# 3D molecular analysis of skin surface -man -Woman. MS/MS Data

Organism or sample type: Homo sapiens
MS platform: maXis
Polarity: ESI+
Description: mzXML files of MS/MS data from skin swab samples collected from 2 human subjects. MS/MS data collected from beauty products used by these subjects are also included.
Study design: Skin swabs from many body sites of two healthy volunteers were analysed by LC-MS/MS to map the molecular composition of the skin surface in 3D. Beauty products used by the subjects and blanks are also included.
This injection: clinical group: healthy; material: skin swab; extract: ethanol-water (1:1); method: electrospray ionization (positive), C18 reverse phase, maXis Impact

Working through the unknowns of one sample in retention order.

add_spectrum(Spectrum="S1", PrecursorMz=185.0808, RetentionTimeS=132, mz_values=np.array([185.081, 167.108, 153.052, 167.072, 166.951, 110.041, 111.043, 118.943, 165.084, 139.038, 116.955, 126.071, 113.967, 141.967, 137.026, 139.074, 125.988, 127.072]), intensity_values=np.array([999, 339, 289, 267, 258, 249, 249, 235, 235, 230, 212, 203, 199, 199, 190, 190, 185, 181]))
Ion formula probably C9H13O4+. Some main peaks are unassigned, so the spectrum may be mixed.

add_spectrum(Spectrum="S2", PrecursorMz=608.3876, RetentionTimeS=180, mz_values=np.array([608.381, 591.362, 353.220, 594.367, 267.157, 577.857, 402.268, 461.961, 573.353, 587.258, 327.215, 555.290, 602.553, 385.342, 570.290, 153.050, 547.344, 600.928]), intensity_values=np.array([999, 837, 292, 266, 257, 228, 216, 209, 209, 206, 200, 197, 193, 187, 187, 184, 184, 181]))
Ion formula probably C26H58NO14+. Another ion of the same compound would help confirm this.

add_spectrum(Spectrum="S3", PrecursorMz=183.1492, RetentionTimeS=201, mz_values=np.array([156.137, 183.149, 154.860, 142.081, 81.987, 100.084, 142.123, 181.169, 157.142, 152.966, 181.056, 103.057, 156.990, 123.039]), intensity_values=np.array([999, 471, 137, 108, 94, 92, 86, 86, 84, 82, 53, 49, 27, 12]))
The ion is C10H19N2O+. A better scan would help confirm this. Some main peaks are unassigned, so the spectrum may be mixed.

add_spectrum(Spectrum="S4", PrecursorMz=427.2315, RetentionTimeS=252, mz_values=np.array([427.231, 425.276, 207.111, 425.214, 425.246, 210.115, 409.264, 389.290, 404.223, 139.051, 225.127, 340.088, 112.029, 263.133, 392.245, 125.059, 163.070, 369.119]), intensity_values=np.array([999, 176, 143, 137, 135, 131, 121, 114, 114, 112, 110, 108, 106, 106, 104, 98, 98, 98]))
Ion formula probably C20H36NaO8+. Another ion of the same compound would help confirm this.

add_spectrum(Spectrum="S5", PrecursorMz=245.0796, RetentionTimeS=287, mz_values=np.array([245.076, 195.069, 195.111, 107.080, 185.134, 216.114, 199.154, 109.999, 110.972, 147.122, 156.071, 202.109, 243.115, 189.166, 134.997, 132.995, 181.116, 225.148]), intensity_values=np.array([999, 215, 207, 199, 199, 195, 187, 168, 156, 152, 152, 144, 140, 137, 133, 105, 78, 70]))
Ion formula probably C12H14NaO4+. Another ion of the same compound would help confirm this. Some main peaks are unassigned, so the spectrum may be mixed.

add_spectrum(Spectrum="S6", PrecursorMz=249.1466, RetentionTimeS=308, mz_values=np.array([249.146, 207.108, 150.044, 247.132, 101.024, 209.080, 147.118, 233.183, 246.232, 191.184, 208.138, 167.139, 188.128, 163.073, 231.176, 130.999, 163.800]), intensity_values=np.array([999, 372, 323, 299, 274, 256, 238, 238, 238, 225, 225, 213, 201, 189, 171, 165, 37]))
Ion formula probably C13H22NaO3+. Another ion of the same compound would help confirm this.

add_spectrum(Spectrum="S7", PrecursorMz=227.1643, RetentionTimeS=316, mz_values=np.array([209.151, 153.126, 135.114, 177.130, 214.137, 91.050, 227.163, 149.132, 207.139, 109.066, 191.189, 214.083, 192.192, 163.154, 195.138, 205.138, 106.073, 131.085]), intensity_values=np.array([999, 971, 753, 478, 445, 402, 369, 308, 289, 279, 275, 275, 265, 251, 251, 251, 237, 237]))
Ion formula probably C13H23O3+. Some main peaks are unassigned, so the spectrum may be mixed.

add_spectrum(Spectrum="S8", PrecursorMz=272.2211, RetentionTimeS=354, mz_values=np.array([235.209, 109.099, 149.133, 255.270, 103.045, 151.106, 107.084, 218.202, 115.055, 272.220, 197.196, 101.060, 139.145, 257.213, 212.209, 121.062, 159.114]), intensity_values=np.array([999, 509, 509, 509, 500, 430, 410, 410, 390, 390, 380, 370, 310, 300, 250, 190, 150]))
Ion formula probably C15H30NO3+. A better scan would help confirm this. Some main peaks are unassigned, so the spectrum may be mixed.

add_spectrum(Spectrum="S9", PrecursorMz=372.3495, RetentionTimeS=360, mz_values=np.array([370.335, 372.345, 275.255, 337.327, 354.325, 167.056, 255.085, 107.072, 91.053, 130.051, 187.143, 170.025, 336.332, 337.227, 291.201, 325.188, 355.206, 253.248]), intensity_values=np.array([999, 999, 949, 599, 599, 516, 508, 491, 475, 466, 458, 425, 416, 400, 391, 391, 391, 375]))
Ion formula probably C22H46NO3+. A better scan would help confirm this. Some main peaks are unassigned, so the spectrum may be mixed.

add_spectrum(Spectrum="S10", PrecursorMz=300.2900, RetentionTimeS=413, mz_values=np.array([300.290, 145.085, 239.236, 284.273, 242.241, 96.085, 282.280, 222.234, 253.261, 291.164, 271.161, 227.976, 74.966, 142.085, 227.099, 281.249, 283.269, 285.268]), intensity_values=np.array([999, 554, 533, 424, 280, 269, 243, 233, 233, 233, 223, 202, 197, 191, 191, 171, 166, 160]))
Ion formula probably C18H38NO2+.

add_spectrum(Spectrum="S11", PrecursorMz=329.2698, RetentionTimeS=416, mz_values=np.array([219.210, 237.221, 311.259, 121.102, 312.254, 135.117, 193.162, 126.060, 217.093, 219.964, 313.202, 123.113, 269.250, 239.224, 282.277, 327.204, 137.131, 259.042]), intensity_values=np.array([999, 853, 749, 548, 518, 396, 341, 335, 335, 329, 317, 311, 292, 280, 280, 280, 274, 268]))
Ion formula probably C19H37O4+. Some main peaks are unassigned, so the spectrum may be mixed.

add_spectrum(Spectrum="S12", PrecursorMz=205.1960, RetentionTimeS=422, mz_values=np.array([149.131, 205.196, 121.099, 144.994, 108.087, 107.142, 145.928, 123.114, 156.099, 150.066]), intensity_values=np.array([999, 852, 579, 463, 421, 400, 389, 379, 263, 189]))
Ion formula probably C15H25+. Some main peaks are unassigned, so the spectrum may be mixed.

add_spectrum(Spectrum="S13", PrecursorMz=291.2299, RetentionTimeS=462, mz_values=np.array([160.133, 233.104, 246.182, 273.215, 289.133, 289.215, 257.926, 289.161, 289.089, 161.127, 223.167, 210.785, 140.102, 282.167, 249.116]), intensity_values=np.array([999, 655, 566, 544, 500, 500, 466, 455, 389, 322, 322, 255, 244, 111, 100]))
Ion formula probably C17H32NaO2+. Another ion of the same compound would help confirm this. Some main peaks are unassigned, so the spectrum may be mixed.

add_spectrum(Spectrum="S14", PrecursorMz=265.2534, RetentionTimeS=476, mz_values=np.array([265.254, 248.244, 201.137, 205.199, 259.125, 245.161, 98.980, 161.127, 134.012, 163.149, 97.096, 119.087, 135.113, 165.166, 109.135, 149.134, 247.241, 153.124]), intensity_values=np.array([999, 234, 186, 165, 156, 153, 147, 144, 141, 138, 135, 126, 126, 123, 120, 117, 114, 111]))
Ion formula probably C18H33O+. A better scan would help confirm this. Some main peaks are unassigned, so the spectrum may be mixed.

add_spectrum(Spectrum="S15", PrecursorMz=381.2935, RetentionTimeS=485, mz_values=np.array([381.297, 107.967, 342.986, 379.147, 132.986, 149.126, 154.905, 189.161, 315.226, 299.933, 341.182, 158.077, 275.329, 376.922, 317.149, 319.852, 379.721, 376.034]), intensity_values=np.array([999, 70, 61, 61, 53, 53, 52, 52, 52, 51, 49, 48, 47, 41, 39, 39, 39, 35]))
The ion is C21H42NaO4+. Another ion of the same compound would help confirm this.

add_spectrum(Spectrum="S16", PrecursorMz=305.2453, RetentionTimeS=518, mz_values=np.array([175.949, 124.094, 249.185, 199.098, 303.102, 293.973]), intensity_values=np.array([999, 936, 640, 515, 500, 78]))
The ion is C18H34NaO2+. Another ion of the same compound would help confirm this. Some main peaks are unassigned, so the spectrum may be mixed.

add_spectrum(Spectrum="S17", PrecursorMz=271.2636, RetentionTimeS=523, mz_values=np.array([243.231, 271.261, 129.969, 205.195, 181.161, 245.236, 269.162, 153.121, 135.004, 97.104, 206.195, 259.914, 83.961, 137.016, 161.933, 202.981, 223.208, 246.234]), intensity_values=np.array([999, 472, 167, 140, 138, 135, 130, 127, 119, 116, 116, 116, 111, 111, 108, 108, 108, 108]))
Ion formula probably C17H35O2+. Some main peaks are unassigned, so the spectrum may be mixed.

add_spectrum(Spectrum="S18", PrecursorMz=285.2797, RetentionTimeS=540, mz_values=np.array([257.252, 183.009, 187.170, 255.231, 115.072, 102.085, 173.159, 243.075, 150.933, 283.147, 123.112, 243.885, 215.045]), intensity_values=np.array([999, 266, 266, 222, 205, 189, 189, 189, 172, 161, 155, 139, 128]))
Ion formula probably C18H37O2+. A better scan would help confirm this. Some main peaks are unassigned, so the spectrum may be mixed.

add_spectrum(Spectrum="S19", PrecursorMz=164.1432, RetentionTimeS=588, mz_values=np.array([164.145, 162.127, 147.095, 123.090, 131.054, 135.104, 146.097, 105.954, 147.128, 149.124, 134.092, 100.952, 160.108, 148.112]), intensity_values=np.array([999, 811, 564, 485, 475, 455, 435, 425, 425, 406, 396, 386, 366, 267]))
Ion formula probably C11H18N+. This spectrum alone may not be enough to confirm it. Some main peaks are unassigned, so the spectrum may be mixed.
